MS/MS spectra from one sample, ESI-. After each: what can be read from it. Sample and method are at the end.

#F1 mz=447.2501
**minor** 243.1714 [C12H23N2O3-] 82.0298 [C4H4NO-] 112.0769 57.0345 108.0454
**moderate** 139.0876 [C7H11N2O-] 185.1296 [C9H17N2O2-] 157.0979 [C7H13N2O2-] 187.1452 [C9H19N2O2-] 191.1446 [C13H19O-] 72.0453 [C3H6NO-] 137.0969 [C9H13O-] 99.0564 [C4H7N2O-] 101.0720 [C4H9N2O-] 213.1243 [C10H17N2O3-]
**major** 447.2505 [C24H35N2O6- (precursor)] 189.1284 [C13H17O-]
-> Best ion formula, uncertain: C24H35N2O6-. CE 27.5.

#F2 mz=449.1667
**minor** 120.9967 115.0035
**moderate** 212.0690 [C10H12O5-•] 96.9600 333.1812
**major** 59.0138 [C2H3O2-] 227.0926 [C11H15O5-]
-> [M+CH3COO]- of C17H26O10; a weak lead is COc1cc(CC(O)CO)cc(OC)c1OC1OC(CO)C(O)C(O)C1O or something close to it. CE 27.5.
Structure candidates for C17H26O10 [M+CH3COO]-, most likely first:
- COc1cc(CC(O)CO)cc(OC)c1OC1OC(CO)C(O)C(O)C1O, p=55%
- none of these, p=45%

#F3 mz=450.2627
**minor** 71.8941 84.0307 299.7800
**moderate** 450.2632 [C21H41NO7P- (precursor)]
**major** 253.2170 [C16H29O2-]
-> Probably LPE 16:1, C21H42NO7P, as [M-H]-. CE 27.5.

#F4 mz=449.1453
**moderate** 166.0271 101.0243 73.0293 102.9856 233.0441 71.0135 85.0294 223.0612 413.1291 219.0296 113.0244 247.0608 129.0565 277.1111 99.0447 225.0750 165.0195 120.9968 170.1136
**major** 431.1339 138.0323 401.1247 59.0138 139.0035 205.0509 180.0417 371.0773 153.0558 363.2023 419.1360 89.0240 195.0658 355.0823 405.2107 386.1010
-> Precursor loses CH2O to 419.1360. By mass alone: 153.0558 C8H9O3-, 129.0565 C6H9O3-, 113.0244 C5H5O3-, 101.0243 C4H5O3-, 89.0240 C3H5O3-, 85.0294 C4H5O2-, 73.0293 C3H5O2-, 71.0135 C3H3O2-, 59.0138 C2H3O2-. CE 27.5.

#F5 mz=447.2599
**minor** 153.1284 [C10H17O-] 225.1495 119.0349 403.1963
**moderate** 101.0243 [C4H5O3-] 113.0244 [C5H5O3-] 85.0293 [C4H5O2-] 387.2453 89.0244 [C3H5O3-] 387.1930 405.2113 73.0292 [C3H5O2-] 405.2503 [C20H37O8- (C2H2O lost)] 199.1337 [C11H19O3-] 96.9599 75.0086 [C2H3O3-]
**major** 59.0137 [C2H3O2-] 71.0137 [C3H3O2-]
-> Ion C22H39O9-, likely [M-H]- of C22H40O9; structure open. CE 27.5.

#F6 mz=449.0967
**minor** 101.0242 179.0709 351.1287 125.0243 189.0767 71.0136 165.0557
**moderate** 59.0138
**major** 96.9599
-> Tentative formulas, best first: C19H21N4O5S2-, score 0.17. By mass alone: 59.0138 C2H3O2-. CE 27.5.

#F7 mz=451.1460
**minor** 73.0293 [C3H5O2-] 391.1589 57.0344 255.0864 85.0291 151.0760 123.0811 147.0812 167.1074 177.0558 54.0820 66.0568 159.1045 125.0962 125.0253 106.8818 92.0814
**moderate** 99.0088 [C4H3O3-] 101.0241 [C4H5O3-] 183.1022 [C10H15O3-] 71.0137 [C3H3O2-] 139.1126 [C9H15O-] 407.1550 213.0761 89.0241 [C3H5O3-] 151.0606 [C5H11O5-] 87.0084 [C3H3O3-] 113.0245 [C5H5O3-]
**major** 149.0969 [C10H13O-] 237.0766 [C12H13O5-] 59.0137 [C2H3O2-] 193.0867 [C11H13O3-]
-> Best ion formula, uncertain: C18H27O13-. CE 27.5.

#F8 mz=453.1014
**moderate** 453.1020 [C13H26O15P- (precursor)]
**major** 110.9851 [CH4O4P-] 78.9590 [O3P-]
-> Best ion formula, uncertain: C13H26O15P-. CE 27.5.

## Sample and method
Organism listed for the study: Selaginella moellendorffii
Mass spectrometer: Q Exactive
Project: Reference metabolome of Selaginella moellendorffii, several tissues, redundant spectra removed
